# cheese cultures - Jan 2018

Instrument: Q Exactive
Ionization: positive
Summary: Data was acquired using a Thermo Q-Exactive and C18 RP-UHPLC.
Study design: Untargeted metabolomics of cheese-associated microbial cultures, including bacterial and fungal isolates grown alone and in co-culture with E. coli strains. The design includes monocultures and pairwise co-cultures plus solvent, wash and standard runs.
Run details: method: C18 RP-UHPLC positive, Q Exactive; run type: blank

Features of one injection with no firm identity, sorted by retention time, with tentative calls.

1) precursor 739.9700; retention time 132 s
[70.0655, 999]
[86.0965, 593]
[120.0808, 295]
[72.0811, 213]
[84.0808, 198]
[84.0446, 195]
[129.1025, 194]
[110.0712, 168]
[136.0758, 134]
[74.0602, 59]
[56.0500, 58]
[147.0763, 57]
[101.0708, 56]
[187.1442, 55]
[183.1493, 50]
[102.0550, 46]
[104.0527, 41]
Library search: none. Formula: undetermined. By mass alone: 147.0763 C5H11N2O3+, 136.0758 C8H10NO+, 129.1025 C6H13N2O+, 120.0808 C8H10N+, 110.0712 C5H8N3+, 101.0708 C4H9N2O+, 86.0965 C5H12N+, 84.0808 C5H10N+, 84.0446 C4H6NO+, 74.0602 C3H8NO+, 72.0811 C4H10N+, 70.0655 C4H8N+, 56.0500 C3H6N+. Possible markers: 120.0808 (phenylalanine immonium), 110.0712 (histidine immonium), 86.0965 (leucine or isoleucine immonium).

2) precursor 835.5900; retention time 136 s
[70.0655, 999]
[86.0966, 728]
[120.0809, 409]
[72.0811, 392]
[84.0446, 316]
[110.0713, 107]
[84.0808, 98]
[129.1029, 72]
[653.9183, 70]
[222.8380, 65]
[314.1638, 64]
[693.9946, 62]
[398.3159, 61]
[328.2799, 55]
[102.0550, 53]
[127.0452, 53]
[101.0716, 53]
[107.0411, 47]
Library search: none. Formula: undetermined. By mass alone: 129.1029 C6H13N2O+, 120.0809 C8H10N+, 110.0713 C5H8N3+, 102.0550 C4H8NO2+, 101.0716 C4H9N2O+, 86.0966 C5H12N+, 84.0808 C5H10N+, 84.0446 C4H6NO+, 72.0811 C4H10N+, 70.0655 C4H8N+. Possible markers: 120.0809 (phenylalanine immonium), 86.0966 (leucine or isoleucine immonium), 84.0446 (glutamate or glutamine fragment).

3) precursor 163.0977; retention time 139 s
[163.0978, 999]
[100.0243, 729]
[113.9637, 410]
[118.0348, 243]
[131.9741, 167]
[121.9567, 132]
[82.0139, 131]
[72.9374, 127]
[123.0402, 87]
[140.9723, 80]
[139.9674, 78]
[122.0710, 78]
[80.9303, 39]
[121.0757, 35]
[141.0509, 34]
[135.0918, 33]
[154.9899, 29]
Best ion formula, uncertain: C8H11N4+. This spectrum alone may not be enough to confirm it. Some main peaks are unassigned, so the spectrum may be mixed.

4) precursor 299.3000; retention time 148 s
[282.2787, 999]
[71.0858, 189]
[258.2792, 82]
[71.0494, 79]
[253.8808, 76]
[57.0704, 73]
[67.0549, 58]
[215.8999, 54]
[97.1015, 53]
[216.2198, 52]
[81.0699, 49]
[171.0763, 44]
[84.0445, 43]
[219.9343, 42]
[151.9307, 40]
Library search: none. Formula: undetermined. By mass alone: 97.1015 C7H13+, 71.0858 C5H11+, 71.0494 C4H7O+, 67.0549 C5H7+, 57.0704 C4H9+.

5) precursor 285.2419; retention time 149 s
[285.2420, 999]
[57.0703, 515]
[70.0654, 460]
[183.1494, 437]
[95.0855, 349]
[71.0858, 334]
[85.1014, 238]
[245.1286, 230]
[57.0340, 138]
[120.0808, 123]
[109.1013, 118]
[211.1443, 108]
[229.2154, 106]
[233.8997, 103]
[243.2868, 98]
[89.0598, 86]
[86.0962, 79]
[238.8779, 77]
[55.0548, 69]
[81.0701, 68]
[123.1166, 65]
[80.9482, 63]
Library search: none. Formula: undetermined. By mass alone: 123.1166 C9H15+, 109.1013 C8H13+, 95.0855 C7H11+, 89.0598 C4H9O2+, 85.1014 C6H13+, 81.0701 C6H9+, 71.0858 C5H11+, 70.0654 C4H8N+, 57.0703 C4H9+, 57.0340 C3H5O+, 55.0548 C4H7+. Possible markers: 89.0598 (polyethylene glycol unit), 70.0654 (proline immonium).

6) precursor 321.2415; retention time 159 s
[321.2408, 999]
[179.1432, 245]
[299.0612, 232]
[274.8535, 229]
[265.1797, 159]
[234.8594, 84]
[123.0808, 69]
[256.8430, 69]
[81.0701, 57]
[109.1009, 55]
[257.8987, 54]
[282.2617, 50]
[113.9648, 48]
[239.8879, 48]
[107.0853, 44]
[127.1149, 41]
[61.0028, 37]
Ion formula C20H33O3+; adduct and structure open. This scan alone may not settle the call.

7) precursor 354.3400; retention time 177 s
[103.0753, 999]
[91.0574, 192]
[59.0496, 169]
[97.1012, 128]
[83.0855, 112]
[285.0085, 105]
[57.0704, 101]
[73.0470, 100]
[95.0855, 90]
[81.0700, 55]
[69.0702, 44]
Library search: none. Formula: undetermined. By mass alone: 103.0753 C5H11O2+, 97.1012 C7H13+, 95.0855 C7H11+, 83.0855 C6H11+, 81.0700 C6H9+, 59.0496 C3H7O+, 57.0704 C4H9+.

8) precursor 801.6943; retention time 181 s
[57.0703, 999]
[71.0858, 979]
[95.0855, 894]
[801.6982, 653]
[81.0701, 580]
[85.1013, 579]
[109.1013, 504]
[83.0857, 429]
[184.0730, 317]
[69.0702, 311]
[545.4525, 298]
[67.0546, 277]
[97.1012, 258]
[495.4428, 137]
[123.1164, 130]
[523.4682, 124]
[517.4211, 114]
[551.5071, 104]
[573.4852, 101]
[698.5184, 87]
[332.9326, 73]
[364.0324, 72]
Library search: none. Formula: undetermined. By mass alone: 123.1164 C9H15+, 109.1013 C8H13+, 97.1012 C7H13+, 95.0855 C7H11+, 85.1013 C6H13+, 83.0857 C6H11+, 81.0701 C6H9+, 71.0858 C5H11+, 69.0702 C5H9+, 67.0546 C5H7+, 57.0703 C4H9+.

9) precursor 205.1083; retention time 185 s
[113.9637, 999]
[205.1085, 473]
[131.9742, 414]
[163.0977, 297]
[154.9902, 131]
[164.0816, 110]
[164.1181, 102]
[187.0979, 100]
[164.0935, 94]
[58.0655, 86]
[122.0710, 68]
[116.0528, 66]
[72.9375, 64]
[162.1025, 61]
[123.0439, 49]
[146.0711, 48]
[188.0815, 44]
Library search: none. Formula: undetermined. Losses from the precursor: C2H2O to 163.0977. By mass alone: 162.1025 C9H12N3+, 122.0710 C6H8N3+, 58.0655 C3H8N+.

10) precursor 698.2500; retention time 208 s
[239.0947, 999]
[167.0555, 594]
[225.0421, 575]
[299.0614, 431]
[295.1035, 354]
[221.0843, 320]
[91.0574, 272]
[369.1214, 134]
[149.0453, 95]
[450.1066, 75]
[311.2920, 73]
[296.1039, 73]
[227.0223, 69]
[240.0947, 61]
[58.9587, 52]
Reads as siloxane background ion. Confidence 0.95.

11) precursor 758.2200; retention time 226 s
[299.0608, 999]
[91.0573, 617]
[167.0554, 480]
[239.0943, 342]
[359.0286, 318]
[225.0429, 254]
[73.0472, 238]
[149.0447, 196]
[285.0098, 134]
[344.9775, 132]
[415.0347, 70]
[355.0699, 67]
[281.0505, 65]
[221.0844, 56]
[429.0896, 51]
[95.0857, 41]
Reads as siloxane background ion. Confidence 0.95.

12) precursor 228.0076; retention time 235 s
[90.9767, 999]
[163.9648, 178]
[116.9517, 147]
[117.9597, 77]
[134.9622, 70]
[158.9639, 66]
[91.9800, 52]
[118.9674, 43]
Reads as inorganic or metal-containing ion. Confidence 0.80.

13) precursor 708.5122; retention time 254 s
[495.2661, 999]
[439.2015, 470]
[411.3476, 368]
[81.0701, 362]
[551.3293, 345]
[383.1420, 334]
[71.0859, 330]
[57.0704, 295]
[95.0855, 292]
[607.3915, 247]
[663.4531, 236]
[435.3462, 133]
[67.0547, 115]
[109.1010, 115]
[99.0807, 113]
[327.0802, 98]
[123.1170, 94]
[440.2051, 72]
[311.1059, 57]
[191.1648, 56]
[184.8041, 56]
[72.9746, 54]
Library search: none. Formula: undetermined. Losses from the precursor: C2H7N to 663.4531. By mass alone: 123.1170 C9H15+, 109.1010 C8H13+, 99.0807 C6H11O+, 95.0855 C7H11+, 81.0701 C6H9+, 71.0859 C5H11+, 67.0547 C5H7+, 57.0704 C4H9+.

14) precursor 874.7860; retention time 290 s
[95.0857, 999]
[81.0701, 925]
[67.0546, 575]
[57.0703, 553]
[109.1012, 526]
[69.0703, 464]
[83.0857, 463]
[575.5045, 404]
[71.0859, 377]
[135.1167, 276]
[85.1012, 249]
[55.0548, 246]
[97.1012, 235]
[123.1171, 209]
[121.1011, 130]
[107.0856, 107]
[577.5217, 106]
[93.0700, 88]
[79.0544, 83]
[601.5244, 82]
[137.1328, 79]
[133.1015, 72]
Best ion formula, uncertain: C55H104NO6+.
Peaks: 577.5217: C37H69O4+; 575.5045: C37H67O4+; 137.1328: C10H17+; 135.1167: C10H15+; 133.1015: C10H13+; 123.1171: C9H15+; 121.1011: C9H13+; 109.1012: C8H13+; 107.0856: C8H11+; 97.1012: C7H13+; 95.0857: C7H11+; 93.0700: C7H9+; 85.1012: C6H13+; 83.0857: C6H11+; 81.0701: C6H9+; 79.0544: C6H7+; 71.0859: C5H11+; 69.0703: C5H9+; 67.0546: C5H7+; 57.0703: C4H9+; 55.0548: C4H7+

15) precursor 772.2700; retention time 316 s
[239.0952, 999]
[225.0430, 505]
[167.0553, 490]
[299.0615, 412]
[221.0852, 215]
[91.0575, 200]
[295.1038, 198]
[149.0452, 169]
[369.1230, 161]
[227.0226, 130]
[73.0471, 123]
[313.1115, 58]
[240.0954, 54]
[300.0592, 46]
Reads as siloxane background ion. Confidence 0.95.
